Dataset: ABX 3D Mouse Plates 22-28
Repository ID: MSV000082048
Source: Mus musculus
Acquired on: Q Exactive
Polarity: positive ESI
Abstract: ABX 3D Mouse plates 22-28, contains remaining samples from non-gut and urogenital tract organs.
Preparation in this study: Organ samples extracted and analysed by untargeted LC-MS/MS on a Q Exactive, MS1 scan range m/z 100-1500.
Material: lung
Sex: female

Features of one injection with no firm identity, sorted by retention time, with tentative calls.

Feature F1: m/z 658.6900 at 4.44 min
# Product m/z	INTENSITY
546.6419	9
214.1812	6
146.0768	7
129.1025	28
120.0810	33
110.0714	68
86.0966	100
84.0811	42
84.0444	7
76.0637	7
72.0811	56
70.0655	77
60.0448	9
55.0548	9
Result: By mass alone: 129.1025 C6H13N2O+, 120.0810 C8H10N+, 110.0714 C5H8N3+, 86.0966 C5H12N+, 84.0811 C5H10N+, 84.0444 C4H6NO+, 72.0811 C4H10N+, 70.0655 C4H8N+, 60.0448 C2H6NO+, 55.0548 C4H7+. Commonly read as 120.0810 (phenylalanine immonium), 110.0714 (histidine immonium), 86.0966 (leucine or isoleucine immonium), though other structures fit. No formula scored well. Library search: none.

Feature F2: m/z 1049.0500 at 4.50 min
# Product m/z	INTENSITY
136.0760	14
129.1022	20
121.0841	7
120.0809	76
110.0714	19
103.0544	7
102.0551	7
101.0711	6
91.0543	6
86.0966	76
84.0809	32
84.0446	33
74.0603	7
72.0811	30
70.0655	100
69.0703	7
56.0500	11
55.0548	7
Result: By mass alone: 136.0760 C8H10NO+, 129.1022 C6H13N2O+, 120.0809 C8H10N+, 110.0714 C5H8N3+, 103.0544 C8H7+, 102.0551 C4H8NO2+, 101.0711 C4H9N2O+, 91.0543 C7H7+, 86.0966 C5H12N+, 84.0809 C5H10N+, 84.0446 C4H6NO+, 74.0603 C3H8NO+, 72.0811 C4H10N+, 70.0655 C4H8N+, 69.0703 C5H9+, 56.0500 C3H6N+, 55.0548 C4H7+. Commonly read as 120.0809 (phenylalanine immonium), 110.0714 (histidine immonium), 86.0966 (leucine or isoleucine immonium), though other structures fit. No formula scored well. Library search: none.

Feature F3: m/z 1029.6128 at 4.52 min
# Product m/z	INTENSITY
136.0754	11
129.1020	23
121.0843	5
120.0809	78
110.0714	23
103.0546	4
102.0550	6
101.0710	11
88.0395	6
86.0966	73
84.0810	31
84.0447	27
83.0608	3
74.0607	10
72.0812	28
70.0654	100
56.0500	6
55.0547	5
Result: By mass alone: 136.0754 C8H10NO+, 129.1020 C6H13N2O+, 120.0809 C8H10N+, 110.0714 C5H8N3+, 102.0550 C4H8NO2+, 101.0710 C4H9N2O+, 88.0395 C3H6NO2+, 86.0966 C5H12N+, 84.0810 C5H10N+, 84.0447 C4H6NO+, 72.0812 C4H10N+, 70.0654 C4H8N+, 56.0500 C3H6N+. Commonly read as 120.0809 (phenylalanine immonium), 110.0714 (histidine immonium), 86.0966 (leucine or isoleucine immonium), though other structures fit. No formula scored well. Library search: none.

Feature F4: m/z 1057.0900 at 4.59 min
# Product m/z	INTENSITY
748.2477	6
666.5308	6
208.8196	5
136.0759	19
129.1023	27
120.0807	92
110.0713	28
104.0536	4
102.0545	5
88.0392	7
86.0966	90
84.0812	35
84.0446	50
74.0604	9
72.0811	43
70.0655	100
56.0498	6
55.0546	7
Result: By mass alone: 136.0759 C8H10NO+, 129.1023 C6H13N2O+, 120.0807 C8H10N+, 110.0713 C5H8N3+, 102.0545 C4H8NO2+, 88.0392 C3H6NO2+, 86.0966 C5H12N+, 84.0812 C5H10N+, 84.0446 C4H6NO+, 74.0604 C3H8NO+, 72.0811 C4H10N+, 70.0655 C4H8N+, 56.0498 C3H6N+, 55.0546 C4H7+. Commonly read as 136.0759 (tyrosine immonium), 120.0807 (phenylalanine immonium), 110.0713 (histidine immonium), though other structures fit. No formula scored well. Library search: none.

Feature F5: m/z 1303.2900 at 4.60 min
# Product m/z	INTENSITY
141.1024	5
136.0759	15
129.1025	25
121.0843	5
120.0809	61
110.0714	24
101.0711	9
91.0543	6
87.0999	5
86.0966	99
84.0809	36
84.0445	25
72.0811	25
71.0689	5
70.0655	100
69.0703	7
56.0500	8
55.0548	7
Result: By mass alone: 136.0759 C8H10NO+, 129.1025 C6H13N2O+, 120.0809 C8H10N+, 110.0714 C5H8N3+, 101.0711 C4H9N2O+, 91.0543 C7H7+, 86.0966 C5H12N+, 84.0809 C5H10N+, 84.0445 C4H6NO+, 72.0811 C4H10N+, 70.0655 C4H8N+, 69.0703 C5H9+, 56.0500 C3H6N+, 55.0548 C4H7+. Commonly read as 120.0809 (phenylalanine immonium), 110.0714 (histidine immonium), 86.0966 (leucine or isoleucine immonium), though other structures fit. No formula scored well. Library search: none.

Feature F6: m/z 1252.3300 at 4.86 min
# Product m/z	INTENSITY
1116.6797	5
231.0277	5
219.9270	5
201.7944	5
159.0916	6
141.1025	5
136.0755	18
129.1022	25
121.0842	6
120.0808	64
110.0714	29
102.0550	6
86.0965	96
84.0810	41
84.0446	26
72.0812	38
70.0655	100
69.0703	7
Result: By mass alone: 159.0916 C10H11N2+, 141.1025 C7H13N2O+, 136.0755 C8H10NO+, 129.1022 C6H13N2O+, 120.0808 C8H10N+, 110.0714 C5H8N3+, 102.0550 C4H8NO2+, 86.0965 C5H12N+, 84.0810 C5H10N+, 84.0446 C4H6NO+, 72.0812 C4H10N+, 70.0655 C4H8N+, 69.0703 C5H9+. Commonly read as 136.0755 (tyrosine immonium), 120.0808 (phenylalanine immonium), 110.0714 (histidine immonium), though other structures fit. No formula scored well. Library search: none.

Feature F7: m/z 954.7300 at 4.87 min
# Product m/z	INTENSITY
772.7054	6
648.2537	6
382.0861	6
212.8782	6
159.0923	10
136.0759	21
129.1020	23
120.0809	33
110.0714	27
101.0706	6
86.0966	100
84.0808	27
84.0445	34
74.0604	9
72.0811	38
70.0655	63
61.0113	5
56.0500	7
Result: By mass alone: 136.0759 C8H10NO+, 129.1020 C6H13N2O+, 120.0809 C8H10N+, 110.0714 C5H8N3+, 101.0706 C4H9N2O+, 86.0966 C5H12N+, 84.0808 C5H10N+, 84.0445 C4H6NO+, 74.0604 C3H8NO+, 72.0811 C4H10N+, 70.0655 C4H8N+, 56.0500 C3H6N+. Commonly read as 136.0759 (tyrosine immonium), 120.0809 (phenylalanine immonium), 110.0714 (histidine immonium), though other structures fit. No formula scored well. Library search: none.

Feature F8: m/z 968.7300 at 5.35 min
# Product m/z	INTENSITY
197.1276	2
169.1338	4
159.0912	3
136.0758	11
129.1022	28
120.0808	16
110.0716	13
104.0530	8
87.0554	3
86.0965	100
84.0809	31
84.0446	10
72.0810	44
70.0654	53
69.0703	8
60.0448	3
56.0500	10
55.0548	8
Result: By mass alone: 136.0758 C8H10NO+, 129.1022 C6H13N2O+, 120.0808 C8H10N+, 110.0716 C5H8N3+, 86.0965 C5H12N+, 84.0809 C5H10N+, 84.0446 C4H6NO+, 72.0810 C4H10N+, 70.0654 C4H8N+, 69.0703 C5H9+, 56.0500 C3H6N+, 55.0548 C4H7+. Commonly read as 120.0808 (phenylalanine immonium), 84.0809 (lysine or pipecolate immonium), 70.0654 (proline immonium), though other structures fit. No formula scored well. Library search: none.
